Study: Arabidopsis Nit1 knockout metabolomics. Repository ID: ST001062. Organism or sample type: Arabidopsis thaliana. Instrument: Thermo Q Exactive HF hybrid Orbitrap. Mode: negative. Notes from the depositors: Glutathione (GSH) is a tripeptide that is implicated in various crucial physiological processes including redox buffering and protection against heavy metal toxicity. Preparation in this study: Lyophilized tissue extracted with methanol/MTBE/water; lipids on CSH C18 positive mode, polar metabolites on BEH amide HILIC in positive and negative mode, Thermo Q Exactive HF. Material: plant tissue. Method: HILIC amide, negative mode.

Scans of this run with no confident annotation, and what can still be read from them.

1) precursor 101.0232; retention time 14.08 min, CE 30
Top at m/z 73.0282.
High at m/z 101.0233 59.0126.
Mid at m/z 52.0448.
Best ion formula, uncertain: C4H5O3-. A better scan would help confirm this. The spectrum may be mixed.
Peaks:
- 101.0233 C4H5O3- precursor
- 73.0282 C3H5O2- loss of CO
- 59.0126 C2H3O2- loss of C2H2O

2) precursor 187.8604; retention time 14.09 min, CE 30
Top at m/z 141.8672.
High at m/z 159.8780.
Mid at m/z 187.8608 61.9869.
Likely inorganic or metal-containing ion.

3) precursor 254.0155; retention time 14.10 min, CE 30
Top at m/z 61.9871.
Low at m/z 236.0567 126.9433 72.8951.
Likely inorganic or metal-containing ion.

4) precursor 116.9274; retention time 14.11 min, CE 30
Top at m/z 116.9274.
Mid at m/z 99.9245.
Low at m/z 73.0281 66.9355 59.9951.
Likely inorganic or metal-containing ion.

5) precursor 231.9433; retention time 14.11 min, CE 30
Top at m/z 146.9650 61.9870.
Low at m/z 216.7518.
Likely inorganic or metal-containing ion.

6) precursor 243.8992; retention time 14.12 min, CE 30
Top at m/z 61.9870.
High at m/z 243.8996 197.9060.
Likely inorganic or metal-containing ion.

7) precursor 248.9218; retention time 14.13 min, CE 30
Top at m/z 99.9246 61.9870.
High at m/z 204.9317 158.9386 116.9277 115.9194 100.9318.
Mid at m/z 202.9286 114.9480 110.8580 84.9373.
Likely inorganic or metal-containing ion.

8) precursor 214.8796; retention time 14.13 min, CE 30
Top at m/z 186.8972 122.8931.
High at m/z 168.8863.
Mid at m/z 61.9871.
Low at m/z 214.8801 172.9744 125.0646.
Likely inorganic or metal-containing ion.
